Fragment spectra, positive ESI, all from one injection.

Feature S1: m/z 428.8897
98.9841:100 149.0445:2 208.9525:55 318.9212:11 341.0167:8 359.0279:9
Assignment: [M+H]+ of C9H15Cl6O4P; probably Tris(1,3-dichloro-2-propyl) phosphate, O=P(OC(CCl)CCl)(OC(CCl)CCl)OC(CCl)CCl or a near isomer. Likely class: Organic phosphoric acids and derivatives. Estimated probability 0.77. Retention 79.3 min.
Chance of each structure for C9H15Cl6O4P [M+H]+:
Tris(1,3-dichloro-2-propyl) phosphate, O=P(OC(CCl)CCl)(OC(CCl)CCl)OC(CCl)CCl 0.49
other 0.51

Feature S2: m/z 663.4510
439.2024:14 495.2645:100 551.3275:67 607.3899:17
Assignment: Mass differences fit C4H8 to 607.3899. Assigned ions: 551.3275 C34H48O4P+, 495.2645 C30H40O4P+. Likely Tris(2,4-di-tert-butylphenyl)phosphate, CC(C)(C)c1ccc(OP(=O)(Oc2ccc(C(C)(C)C)cc2C(C)(C)C)Oc2ccc(C(C)(C)C)cc2C(C)(C)C)c(C(C)(C)C)c1 (C42H63O4P, [M+H]+). Estimated probability 0.80. Retention 79.4 min.
Chance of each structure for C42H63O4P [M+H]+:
Tris(2,4-di-tert-butylphenyl)phosphate, CC(C)(C)c1ccc(OP(=O)(Oc2ccc(C(C)(C)C)cc2C(C)(C)C)Oc2ccc(C(C)(C)C)cc2C(C)(C)C)c(C(C)(C)C)c1 0.80
tris(3,5-ditert-butylphenyl) phosphate, CC(C)(C)c1cc(OP(=O)(Oc2cc(C(C)(C)C)cc(C(C)(C)C)c2)Oc2cc(C(C)(C)C)cc(C(C)(C)C)c2)cc(C(C)(C)C)c1 0.04
other 0.16

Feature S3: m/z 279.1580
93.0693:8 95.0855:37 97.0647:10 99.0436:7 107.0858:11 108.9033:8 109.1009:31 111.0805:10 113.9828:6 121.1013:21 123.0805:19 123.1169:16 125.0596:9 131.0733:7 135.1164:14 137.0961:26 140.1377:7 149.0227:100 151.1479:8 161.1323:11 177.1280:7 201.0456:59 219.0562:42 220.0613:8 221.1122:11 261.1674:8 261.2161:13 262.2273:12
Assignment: Fragments: 149.0227 C8H5O3+, 109.1009 C8H13+, 95.0855 C7H11+. Ion C16H23O4+, likely [M+H]+ of C16H22O4; structure open. Estimated probability 0.96. Retention 78.7 min.
Chance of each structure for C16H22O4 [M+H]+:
Dibutyl phthalate, CCCCOC(=O)c1ccccc1C(=O)OCCCC 0.30
Diisobutyl phthalate, CC(C)COC(=O)c1ccccc1C(=O)OCC(C)C 0.07
other 0.63

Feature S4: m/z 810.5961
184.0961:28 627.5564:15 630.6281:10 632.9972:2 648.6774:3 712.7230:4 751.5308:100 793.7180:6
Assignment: Tentative composition C46H85NO8P+. This scan alone may not settle the call. Retention 78.8 min.

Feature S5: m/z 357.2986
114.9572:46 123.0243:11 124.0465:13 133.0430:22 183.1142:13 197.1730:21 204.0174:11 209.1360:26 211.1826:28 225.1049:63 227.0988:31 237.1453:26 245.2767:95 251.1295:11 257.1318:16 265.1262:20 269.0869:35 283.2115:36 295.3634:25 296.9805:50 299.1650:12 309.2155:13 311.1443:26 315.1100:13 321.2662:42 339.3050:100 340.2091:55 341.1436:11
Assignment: Tentative composition C21H41O4+. This scan alone may not settle the call. Some main peaks are unassigned, so the spectrum may be mixed. Retention 79.3 min.

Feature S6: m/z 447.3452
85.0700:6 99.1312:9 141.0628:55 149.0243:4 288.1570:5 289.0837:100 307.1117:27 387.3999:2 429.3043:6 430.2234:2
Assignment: Tentative composition C28H47O4+. This scan alone may not settle the call. Some main peaks are unassigned, so the spectrum may be mixed. Retention 78.8 min.

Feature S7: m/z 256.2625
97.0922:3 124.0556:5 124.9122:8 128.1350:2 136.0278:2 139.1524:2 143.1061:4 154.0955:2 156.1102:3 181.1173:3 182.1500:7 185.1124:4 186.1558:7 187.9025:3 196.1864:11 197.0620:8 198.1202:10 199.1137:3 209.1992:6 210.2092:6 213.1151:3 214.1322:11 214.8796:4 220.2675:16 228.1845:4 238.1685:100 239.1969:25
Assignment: Tentative composition C16H34NO+. Some main peaks are unassigned, so the spectrum may be mixed. Retention 79.1 min.

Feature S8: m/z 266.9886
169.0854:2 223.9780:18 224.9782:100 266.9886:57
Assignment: Likely inorganic or metal-containing ion. Estimated probability 0.80. Retention 78.9 min.

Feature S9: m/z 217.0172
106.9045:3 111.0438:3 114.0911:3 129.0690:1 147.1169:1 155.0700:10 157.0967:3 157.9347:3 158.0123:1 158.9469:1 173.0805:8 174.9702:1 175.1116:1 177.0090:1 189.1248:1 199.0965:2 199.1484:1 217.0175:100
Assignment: No formula scored well. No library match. Retention 79.2 min.

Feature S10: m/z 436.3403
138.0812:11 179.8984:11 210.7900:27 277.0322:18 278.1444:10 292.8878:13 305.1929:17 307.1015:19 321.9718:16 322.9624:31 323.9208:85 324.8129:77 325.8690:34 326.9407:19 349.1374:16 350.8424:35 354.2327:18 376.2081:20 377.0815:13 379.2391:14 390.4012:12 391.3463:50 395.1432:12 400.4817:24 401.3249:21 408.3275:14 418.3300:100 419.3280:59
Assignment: Mass differences fit H2O to 418.3300. Ion formula C26H46NO4+; adduct and structure open. Some main peaks are unassigned, so the spectrum may be mixed. Retention 79.3 min.

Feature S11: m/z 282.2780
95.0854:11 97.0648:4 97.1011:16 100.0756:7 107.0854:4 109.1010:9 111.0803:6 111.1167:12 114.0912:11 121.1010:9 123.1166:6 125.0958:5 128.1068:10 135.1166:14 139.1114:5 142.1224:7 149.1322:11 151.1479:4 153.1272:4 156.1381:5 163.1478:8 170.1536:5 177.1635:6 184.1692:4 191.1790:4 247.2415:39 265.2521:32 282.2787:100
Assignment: Mass differences fit NH3 to 265.2521, H2O + NH3 to 247.2415. Fragment formulas: 265.2521 C18H33O+, 247.2415 C18H31+, 97.1011 C7H13+. A weak lead: FA 18:1 amide, C18H35NO, [M+H]+. Estimated probability 0.50. Retention 78.8 min.

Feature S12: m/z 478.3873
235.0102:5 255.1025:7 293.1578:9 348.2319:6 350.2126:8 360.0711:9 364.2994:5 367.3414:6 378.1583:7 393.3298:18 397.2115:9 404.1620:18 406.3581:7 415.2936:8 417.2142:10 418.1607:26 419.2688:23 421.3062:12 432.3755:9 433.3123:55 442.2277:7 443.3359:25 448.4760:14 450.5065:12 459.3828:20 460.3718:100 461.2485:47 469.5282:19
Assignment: Tentative composition C29H52NO4+. Retention 79.1 min.

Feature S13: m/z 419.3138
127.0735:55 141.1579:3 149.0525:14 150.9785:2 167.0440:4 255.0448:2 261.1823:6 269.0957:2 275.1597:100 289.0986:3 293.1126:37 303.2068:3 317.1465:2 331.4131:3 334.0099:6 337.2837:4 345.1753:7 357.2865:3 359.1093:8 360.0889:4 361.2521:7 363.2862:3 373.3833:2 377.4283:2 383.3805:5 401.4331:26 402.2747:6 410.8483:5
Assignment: Tentative composition C26H43O4+. This scan alone may not settle the call. Some main peaks are unassigned, so the spectrum may be mixed. Retention 79.0 min.

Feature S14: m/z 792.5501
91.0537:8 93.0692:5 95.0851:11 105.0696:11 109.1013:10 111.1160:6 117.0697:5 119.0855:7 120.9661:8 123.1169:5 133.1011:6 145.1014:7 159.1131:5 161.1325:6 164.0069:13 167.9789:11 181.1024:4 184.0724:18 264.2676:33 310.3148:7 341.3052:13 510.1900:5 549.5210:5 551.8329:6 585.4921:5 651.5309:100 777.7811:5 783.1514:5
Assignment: Mass differences fit C2H8NO4P to 651.5309. Peaks explained: 264.2676 C18H34N+, 184.0724 C5H15NO4P+. Ion formula C45H79NO8P+; adduct and structure open. Retention 79.1 min.

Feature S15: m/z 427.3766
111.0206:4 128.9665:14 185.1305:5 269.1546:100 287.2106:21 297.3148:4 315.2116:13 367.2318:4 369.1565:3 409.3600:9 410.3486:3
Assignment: Ion formula C26H51O4+; adduct and structure open. This scan alone may not settle the call. Some main peaks are unassigned, so the spectrum may be mixed. Retention 79.3 min.

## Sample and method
Organism: Mus musculus
Instrument: LTQ Orbitrap Velos
Extract: MPLEx chloroform/methanol, lipid phase
Treatment: mock (PBS)
Time: 1 days
Method: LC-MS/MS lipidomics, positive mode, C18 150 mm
Material: brain cortex
Strain: C57BL/6J
Project: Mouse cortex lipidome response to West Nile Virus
